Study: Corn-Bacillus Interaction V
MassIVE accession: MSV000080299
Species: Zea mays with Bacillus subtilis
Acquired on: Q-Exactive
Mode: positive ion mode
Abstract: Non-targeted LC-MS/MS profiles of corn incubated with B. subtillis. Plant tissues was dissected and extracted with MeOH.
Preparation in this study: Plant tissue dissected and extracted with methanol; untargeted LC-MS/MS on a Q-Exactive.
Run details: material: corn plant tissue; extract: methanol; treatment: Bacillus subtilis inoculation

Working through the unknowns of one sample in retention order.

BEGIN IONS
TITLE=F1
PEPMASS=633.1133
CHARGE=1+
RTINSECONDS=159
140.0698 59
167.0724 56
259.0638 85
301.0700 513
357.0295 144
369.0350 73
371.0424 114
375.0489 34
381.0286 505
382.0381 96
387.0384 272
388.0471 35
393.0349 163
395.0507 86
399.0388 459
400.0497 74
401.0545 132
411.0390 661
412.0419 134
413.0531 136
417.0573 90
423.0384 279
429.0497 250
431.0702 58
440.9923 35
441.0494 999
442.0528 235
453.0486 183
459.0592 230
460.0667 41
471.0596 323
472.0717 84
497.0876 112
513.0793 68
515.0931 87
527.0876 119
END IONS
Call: Neutral losses: C6H10O5 to 471.0596, C6H12O6 to 453.0486. No formula scored well. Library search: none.

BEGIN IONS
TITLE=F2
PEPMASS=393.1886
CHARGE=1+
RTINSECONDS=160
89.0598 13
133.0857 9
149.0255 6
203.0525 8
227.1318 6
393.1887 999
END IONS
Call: Best ion formula, uncertain: C21H29O7+. A better scan would help confirm this. (p = 0.75).
Assigned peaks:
- 89.0598 C4H9O2+
- 133.0857 C6H13O3+
- 393.1887 C21H29O7+ (precursor)

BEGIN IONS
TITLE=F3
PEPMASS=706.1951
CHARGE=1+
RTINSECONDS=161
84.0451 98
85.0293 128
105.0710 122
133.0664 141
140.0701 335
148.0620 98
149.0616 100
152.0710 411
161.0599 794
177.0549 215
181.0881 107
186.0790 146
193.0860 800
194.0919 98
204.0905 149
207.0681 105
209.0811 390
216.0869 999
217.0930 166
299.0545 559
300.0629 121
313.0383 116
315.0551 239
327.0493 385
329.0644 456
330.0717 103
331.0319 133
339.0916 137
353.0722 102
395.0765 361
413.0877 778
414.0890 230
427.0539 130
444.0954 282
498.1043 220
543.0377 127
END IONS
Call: Low-mass fragments fit 152.0710 C8H10NO2+, 85.0293 C4H5O2+, 84.0451 C4H6NO+. No formula scored well. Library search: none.

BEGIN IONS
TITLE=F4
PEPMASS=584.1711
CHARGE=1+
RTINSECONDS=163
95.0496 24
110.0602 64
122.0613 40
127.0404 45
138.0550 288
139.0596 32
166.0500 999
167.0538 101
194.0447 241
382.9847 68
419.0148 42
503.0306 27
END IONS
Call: Best ion formula, uncertain: C24H30N3O14+. (p = 0.50).
Assigned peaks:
- 110.0602 C6H8NO+
- 138.0550 C7H8NO2+
- 166.0500 C8H8NO3+
- 194.0447 C9H8NO4+

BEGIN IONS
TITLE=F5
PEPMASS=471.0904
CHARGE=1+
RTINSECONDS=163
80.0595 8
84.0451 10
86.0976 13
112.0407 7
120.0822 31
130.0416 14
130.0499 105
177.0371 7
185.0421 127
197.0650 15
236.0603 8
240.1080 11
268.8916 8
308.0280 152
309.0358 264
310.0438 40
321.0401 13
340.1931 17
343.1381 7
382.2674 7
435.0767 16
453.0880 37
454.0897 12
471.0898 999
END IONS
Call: Neutral losses: C6H10O5 to 309.0358. Low-mass fragments fit 130.0499 C5H8NO3+. No formula scored well. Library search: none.

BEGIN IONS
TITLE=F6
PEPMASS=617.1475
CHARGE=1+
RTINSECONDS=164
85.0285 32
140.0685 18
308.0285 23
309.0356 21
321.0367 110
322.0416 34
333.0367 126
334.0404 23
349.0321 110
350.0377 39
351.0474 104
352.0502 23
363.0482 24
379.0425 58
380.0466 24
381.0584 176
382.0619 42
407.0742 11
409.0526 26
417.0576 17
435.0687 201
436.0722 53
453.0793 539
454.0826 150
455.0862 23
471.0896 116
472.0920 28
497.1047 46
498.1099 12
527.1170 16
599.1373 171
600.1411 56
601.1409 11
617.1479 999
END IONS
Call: [M+Na]+ of C27H30O15; probably 2''-O-rhamnosylisoorietin, CC1OC(OC2C(c3c(O)cc4oc(-c5ccc(O)c(O)c5)cc(=O)c4c3O)OC(CO)C(O)C2O)C(O)C(O)C1O or a near isomer. (p = 0.85).
Assigned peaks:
- 85.0285 C4H5O2+
- 321.0367 C16H10NaO6+
- 333.0367 C17H10NaO6+
- 349.0321 C17H10NaO7+
- 351.0474 C17H12NaO7+
- 363.0482 C18H12NaO7+
- 379.0425 C18H12NaO8+
- 381.0584 C18H14NaO8+
- 409.0526 C19H14NaO9+
- 435.0687 C21H16NaO9+
- 453.0793 C21H18NaO10+
- 471.0896 C21H20NaO11+
- 497.1047 C23H22NaO11+
- 599.1373 C27H28NaO14+ (loss of H2O)
- 617.1479 C27H30NaO15+ (precursor)
Structure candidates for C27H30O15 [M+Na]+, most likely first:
- 2''-O-rhamnosylisoorietin, CC1OC(OC2C(c3c(O)cc4oc(-c5ccc(O)c(O)c5)cc(=O)c4c3O)OC(CO)C(O)C2O)C(O)C(O)C1O: 33%
- Orientin 2''-O-rhamnoside, CC1OC(OC2C(c3c(O)cc(O)c4c(=O)cc(-c5ccc(O)c(O)c5)oc34)OC(CO)C(O)C2O)C(O)C(O)C1O: 4%
- something else: 63%

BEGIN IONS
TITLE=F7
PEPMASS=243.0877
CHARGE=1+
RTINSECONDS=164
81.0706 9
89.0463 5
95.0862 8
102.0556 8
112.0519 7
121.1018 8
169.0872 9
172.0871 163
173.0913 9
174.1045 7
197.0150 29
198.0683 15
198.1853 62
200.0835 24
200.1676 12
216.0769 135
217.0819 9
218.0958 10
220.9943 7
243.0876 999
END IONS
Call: Likely lumichrome, Cc1cc2nc3[nH]c(=O)[nH]c(=O)c3nc2cc1C (C12H10N4O2, [M+H]+). Likely class: Pteridines and derivatives. (p = 0.88).
Assigned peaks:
- 172.0871 C10H10N3+ (loss of C2HNO2)
- 216.0769 C11H10N3O2+ (loss of HCN)
- 243.0876 C12H11N4O2+ (precursor)
Structure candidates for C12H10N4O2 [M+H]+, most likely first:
- lumichrome, Cc1cc2nc3[nH]c(=O)[nH]c(=O)c3nc2cc1C: 88%
- something else: 12%

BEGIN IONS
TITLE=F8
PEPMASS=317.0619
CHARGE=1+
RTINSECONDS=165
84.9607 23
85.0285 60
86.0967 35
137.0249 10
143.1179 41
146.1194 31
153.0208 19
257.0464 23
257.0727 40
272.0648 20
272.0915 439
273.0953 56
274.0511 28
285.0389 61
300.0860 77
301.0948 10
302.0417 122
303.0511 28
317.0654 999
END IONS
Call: Low-mass fragments fit 86.0967 C5H12N+, 85.0285 C4H5O2+. No formula scored well. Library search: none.

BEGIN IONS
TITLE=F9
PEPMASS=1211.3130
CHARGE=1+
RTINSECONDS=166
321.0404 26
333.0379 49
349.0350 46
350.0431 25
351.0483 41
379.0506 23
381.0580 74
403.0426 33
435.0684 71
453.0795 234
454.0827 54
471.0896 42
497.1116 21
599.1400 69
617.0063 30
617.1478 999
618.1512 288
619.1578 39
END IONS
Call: Composition C54H60NaO30+; not identified further. Some main peaks are unassigned, so the spectrum may be mixed.

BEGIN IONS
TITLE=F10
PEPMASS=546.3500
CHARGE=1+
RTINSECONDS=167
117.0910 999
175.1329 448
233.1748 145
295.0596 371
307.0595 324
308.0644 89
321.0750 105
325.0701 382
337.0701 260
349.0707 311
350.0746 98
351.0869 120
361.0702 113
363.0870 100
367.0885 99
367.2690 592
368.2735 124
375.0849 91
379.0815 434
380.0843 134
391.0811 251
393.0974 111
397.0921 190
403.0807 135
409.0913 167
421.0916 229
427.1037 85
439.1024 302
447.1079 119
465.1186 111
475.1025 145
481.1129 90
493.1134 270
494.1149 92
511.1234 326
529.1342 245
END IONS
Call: Best ion formula, uncertain: C24H52NO12+. Some main peaks are unassigned, so the spectrum may be mixed.

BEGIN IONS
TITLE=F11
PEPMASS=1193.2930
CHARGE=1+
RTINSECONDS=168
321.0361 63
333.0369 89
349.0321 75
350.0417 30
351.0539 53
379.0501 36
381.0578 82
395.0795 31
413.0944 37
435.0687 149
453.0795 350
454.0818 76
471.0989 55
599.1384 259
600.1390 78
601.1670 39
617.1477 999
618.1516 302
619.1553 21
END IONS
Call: Best ion formula, uncertain: C54H58NaO29+. Another ion of the same compound would help confirm this. Some main peaks are unassigned, so the spectrum may be mixed.

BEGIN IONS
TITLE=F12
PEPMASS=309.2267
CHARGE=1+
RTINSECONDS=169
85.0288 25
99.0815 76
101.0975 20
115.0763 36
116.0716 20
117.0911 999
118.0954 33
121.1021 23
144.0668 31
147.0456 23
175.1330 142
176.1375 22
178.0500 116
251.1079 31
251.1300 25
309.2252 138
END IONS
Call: C15H33O6+; most likely C15H32O6 as [M+H]+. No structure assigned. Likely class: Organooxygen compounds. A better scan would help confirm this. (p = 0.88).
Assigned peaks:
- 99.0815 C6H11O+
- 117.0911 C6H13O2+
- 175.1330 C9H19O3+
- 309.2252 C15H33O6+ (precursor)
Structure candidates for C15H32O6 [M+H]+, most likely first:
- PPG (5), CC(O)COC(C)COC(C)COC(C)COC(C)CO: 20%
- OCCCOCCCOCCCOCCCOCCCO: 7%
- CC(O)COCC(C)OC(C)COCC(C)OC(C)CO: 3%
- something else: 70%

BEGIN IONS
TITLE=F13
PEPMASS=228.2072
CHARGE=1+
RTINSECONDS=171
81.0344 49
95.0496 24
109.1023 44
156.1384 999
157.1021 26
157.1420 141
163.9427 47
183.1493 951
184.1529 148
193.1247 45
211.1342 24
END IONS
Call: Best ion formula, uncertain: C12H26N3O+. A better scan would help confirm this. (p = 0.84).
Assigned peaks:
- 81.0344 C5H5O+
- 156.1384 C9H18NO+ (loss of C3H8N2)
- 183.1493 C10H19N2O+ (loss of C2H7N)

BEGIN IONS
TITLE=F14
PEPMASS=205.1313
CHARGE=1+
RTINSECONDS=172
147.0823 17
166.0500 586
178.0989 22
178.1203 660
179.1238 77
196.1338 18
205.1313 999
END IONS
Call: Best ion formula, uncertain: C10H18N2NaO+.

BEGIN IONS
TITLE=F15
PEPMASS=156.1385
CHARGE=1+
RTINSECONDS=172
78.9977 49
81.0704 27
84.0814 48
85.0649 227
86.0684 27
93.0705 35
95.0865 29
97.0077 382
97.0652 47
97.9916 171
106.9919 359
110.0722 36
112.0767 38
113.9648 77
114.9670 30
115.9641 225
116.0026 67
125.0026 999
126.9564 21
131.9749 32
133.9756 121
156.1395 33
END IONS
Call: Composition C9H18NO+; not identified further. Possibly formed in the source. Some main peaks are unassigned, so the spectrum may be mixed.

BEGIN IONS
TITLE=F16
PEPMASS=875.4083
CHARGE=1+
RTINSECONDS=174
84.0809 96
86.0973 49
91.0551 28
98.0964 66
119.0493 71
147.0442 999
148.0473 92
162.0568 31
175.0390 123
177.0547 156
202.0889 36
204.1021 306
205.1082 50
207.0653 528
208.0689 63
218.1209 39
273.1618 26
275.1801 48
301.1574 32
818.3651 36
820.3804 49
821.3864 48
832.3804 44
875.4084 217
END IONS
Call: Low-mass fragments fit 98.0964 C6H12N+, 84.0809 C5H10N+. No formula scored well. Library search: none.
